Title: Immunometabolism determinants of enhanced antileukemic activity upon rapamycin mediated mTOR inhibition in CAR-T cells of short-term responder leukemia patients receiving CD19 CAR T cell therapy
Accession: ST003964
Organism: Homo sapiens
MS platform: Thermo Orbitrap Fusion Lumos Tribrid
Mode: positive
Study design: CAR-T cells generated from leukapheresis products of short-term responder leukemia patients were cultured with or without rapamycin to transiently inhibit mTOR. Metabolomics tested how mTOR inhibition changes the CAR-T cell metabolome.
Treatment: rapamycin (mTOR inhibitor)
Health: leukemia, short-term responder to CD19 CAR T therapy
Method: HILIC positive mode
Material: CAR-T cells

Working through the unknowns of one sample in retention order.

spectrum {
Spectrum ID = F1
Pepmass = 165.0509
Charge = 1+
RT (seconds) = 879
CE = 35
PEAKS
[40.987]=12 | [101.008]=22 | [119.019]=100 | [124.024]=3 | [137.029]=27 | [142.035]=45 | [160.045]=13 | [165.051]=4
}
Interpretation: Reads as magnesium adduct ion (MgC6H9N2O2+). Estimated probability 0.76.

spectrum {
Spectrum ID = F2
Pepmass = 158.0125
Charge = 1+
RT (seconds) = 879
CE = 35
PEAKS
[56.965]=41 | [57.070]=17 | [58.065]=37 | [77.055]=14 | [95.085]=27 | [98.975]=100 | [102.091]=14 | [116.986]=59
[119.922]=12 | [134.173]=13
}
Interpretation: Reads as inorganic or metal-containing ion. Estimated probability 0.80.

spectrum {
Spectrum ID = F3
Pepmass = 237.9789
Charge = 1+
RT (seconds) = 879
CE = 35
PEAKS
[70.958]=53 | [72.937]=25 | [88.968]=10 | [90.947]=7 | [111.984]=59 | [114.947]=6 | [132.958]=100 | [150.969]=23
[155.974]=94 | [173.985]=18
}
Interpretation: Reads as inorganic or metal-containing ion. Estimated probability 0.80.

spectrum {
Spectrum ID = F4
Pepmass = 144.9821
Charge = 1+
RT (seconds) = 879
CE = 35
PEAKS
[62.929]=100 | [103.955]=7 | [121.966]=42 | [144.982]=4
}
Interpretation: Reads as inorganic or metal-containing ion. Estimated probability 0.80.

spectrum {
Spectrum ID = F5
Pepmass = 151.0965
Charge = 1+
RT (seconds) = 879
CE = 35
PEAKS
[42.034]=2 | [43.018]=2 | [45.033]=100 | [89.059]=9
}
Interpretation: [M+H]+ of C6H14O4; best candidate, uncertain: Triethylene glycol, OCCOCCOCCO. Class: Organooxygen compounds. Estimated probability 0.54.
Peaks:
45.033: C2H5O+
89.059: C4H9O2+
Structure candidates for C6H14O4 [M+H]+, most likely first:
Triethylene glycol, OCCOCCOCCO: 54%
something else: 46%

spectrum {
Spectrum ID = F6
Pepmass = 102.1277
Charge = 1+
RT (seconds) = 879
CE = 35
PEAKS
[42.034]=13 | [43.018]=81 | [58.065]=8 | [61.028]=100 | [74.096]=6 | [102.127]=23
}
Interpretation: Ion formula C6H16N+; adduct and structure open. Some main peaks are unassigned, so the spectrum may be mixed.

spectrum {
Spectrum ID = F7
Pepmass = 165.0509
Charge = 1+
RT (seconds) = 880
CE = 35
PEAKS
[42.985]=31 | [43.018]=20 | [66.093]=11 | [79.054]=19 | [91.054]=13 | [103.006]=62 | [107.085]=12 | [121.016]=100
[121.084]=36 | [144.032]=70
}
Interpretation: Reads as magnesium adduct ion (MgC6H9N2O2+). A better scan would help confirm this. Estimated probability 0.74.

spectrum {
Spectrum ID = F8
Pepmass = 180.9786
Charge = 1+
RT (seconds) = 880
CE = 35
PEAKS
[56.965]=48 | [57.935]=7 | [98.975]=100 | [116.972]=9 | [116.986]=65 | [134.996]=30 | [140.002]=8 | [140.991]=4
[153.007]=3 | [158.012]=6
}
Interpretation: Reads as calcium adduct ion (CaC4H3N3O3+). Estimated probability 0.65. The spectrum may be mixed.

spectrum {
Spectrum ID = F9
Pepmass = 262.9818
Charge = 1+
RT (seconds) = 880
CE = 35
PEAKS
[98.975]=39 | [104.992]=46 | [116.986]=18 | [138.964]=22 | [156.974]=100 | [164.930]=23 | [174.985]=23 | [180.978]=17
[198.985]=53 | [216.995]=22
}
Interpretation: Reads as inorganic or metal-containing ion. Estimated probability 0.80.

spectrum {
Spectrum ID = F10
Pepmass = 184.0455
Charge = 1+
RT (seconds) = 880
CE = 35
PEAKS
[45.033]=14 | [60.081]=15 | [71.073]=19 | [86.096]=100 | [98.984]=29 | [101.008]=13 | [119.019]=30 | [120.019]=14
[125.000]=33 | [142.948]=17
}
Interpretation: No formula scored well. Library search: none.

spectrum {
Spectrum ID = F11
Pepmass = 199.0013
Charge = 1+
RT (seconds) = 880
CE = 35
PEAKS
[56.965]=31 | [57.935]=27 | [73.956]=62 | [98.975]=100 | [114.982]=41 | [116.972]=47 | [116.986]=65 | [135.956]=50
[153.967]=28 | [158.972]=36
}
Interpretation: Reads as inorganic or metal-containing ion. Estimated probability 0.80.

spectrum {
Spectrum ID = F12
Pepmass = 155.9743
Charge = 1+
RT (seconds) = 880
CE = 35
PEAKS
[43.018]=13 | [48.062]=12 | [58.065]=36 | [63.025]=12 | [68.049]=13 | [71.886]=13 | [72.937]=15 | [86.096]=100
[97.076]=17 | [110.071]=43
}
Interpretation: No formula scored well. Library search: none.

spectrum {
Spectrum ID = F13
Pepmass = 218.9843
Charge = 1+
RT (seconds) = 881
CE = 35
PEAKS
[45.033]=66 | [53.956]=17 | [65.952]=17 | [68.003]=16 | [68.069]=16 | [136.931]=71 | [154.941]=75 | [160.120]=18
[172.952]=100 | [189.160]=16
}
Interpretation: Reads as inorganic or metal-containing ion. Estimated probability 0.80.

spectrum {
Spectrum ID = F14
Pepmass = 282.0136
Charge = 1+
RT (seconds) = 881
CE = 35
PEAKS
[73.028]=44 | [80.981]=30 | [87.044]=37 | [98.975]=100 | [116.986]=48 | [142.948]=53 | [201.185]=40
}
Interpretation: Reads as inorganic or metal-containing ion. A better scan would help confirm this. Estimated probability 0.78.

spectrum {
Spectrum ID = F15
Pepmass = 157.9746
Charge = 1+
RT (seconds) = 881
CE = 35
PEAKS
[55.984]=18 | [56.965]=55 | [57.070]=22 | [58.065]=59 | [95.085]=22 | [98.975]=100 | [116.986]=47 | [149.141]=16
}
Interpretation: Reads as inorganic or metal-containing ion. Estimated probability 0.80. The spectrum may be mixed.

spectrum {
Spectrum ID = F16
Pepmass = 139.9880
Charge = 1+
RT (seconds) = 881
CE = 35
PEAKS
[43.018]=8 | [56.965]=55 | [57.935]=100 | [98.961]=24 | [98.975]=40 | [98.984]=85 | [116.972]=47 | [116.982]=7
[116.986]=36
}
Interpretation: Reads as inorganic or metal-containing ion. Estimated probability 0.80. The spectrum may be mixed.

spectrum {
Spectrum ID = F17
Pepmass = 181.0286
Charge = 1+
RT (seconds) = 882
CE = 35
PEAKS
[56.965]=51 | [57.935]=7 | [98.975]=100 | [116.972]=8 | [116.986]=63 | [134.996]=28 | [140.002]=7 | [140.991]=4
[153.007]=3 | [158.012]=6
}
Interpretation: Reads as inorganic or metal-containing ion. Estimated probability 0.80.

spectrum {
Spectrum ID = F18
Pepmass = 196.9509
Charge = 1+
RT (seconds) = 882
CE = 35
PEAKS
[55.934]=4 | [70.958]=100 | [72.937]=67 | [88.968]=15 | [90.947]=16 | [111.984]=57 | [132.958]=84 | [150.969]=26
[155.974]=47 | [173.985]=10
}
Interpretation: Reads as inorganic or metal-containing ion. Estimated probability 0.80. The spectrum may be mixed.

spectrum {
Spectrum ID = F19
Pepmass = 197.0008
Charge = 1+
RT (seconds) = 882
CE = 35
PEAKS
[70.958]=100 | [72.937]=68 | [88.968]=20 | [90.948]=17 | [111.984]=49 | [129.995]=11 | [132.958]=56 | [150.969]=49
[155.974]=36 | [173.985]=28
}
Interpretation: Reads as inorganic or metal-containing ion. Estimated probability 0.80.

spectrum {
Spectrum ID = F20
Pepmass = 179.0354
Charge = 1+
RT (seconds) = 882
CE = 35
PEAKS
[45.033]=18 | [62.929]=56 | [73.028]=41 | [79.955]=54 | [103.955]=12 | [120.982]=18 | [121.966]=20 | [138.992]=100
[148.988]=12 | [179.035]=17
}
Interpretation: Low-mass fragments fit 73.028 C3H5O2+, 45.033 C2H5O+. No formula scored well. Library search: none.

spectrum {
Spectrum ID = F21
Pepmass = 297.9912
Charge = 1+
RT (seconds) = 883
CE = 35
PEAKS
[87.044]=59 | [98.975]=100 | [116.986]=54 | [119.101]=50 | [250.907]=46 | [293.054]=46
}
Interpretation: Reads as inorganic or metal-containing ion. A better scan would help confirm this. Estimated probability 0.78.

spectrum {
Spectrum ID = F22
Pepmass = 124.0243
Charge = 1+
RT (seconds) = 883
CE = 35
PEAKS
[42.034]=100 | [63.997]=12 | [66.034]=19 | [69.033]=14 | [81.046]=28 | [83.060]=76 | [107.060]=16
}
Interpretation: No formula scored well. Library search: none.

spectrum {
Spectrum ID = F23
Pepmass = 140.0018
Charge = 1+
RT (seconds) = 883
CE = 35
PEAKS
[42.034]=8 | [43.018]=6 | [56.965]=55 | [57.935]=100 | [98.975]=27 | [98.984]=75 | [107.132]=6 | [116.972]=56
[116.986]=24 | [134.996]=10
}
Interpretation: Reads as inorganic or metal-containing ion. Estimated probability 0.80.

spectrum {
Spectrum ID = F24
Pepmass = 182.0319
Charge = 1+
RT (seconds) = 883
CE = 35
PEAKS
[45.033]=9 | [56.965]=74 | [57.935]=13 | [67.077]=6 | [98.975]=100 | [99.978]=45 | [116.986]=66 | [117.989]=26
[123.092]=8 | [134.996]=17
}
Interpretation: Reads as inorganic or metal-containing ion. Estimated probability 0.80.

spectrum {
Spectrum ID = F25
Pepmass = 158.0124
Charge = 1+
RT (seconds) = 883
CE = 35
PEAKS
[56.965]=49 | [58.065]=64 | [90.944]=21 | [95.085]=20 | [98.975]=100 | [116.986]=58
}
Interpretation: Reads as inorganic or metal-containing ion. Estimated probability 0.80.

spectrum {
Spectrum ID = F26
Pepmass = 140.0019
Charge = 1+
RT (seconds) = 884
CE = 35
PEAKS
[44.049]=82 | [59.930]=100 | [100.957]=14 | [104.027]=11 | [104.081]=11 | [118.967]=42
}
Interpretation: Reads as inorganic or metal-containing ion. Estimated probability 0.80.

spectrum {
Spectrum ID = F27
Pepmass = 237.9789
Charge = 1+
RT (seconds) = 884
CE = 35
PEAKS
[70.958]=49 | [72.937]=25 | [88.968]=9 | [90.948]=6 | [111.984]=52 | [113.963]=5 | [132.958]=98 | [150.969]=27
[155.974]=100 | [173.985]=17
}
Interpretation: Reads as inorganic or metal-containing ion. Estimated probability 0.80.

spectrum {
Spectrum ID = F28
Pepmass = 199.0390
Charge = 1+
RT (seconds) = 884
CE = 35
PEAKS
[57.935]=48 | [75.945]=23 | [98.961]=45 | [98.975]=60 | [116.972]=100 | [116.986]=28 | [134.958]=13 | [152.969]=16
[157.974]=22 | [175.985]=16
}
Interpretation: Reads as inorganic or metal-containing ion. Estimated probability 0.80. The spectrum may be mixed.

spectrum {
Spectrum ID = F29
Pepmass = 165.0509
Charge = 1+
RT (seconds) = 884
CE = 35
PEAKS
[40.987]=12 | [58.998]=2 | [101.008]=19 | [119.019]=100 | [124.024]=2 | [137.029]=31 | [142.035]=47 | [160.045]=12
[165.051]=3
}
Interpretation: Reads as magnesium adduct ion (MgC6H9N2O2+). Estimated probability 0.76.

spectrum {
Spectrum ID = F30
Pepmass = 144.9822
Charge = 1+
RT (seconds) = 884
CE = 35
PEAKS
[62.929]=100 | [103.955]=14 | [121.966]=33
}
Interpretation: Reads as inorganic or metal-containing ion. Estimated probability 0.80.

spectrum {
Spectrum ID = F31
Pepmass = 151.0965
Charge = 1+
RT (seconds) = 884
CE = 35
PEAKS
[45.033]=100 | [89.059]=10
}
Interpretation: [M+H]+ of C6H14O4; best candidate, uncertain: Triethylene glycol, OCCOCCOCCO. Class: Organooxygen compounds. Estimated probability 0.54.
Peaks:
45.033: C2H5O+
89.059: C4H9O2+
Structure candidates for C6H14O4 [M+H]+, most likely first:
Triethylene glycol, OCCOCCOCCO: 54%
something else: 46%

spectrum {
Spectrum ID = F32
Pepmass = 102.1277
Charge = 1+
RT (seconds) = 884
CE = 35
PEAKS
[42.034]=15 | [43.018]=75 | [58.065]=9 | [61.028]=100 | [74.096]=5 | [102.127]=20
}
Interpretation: Ion formula C6H16N+; adduct and structure open. Some main peaks are unassigned, so the spectrum may be mixed.

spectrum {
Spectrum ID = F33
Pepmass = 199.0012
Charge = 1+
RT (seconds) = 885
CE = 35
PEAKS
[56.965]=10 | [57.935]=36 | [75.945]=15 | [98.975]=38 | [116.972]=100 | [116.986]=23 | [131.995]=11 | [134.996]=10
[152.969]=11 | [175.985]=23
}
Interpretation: Reads as inorganic or metal-containing ion. Estimated probability 0.80.

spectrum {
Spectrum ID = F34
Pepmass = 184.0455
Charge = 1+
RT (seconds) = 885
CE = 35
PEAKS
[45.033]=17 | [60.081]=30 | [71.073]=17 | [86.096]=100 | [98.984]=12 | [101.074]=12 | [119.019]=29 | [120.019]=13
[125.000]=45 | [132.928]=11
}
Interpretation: No formula scored well. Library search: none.
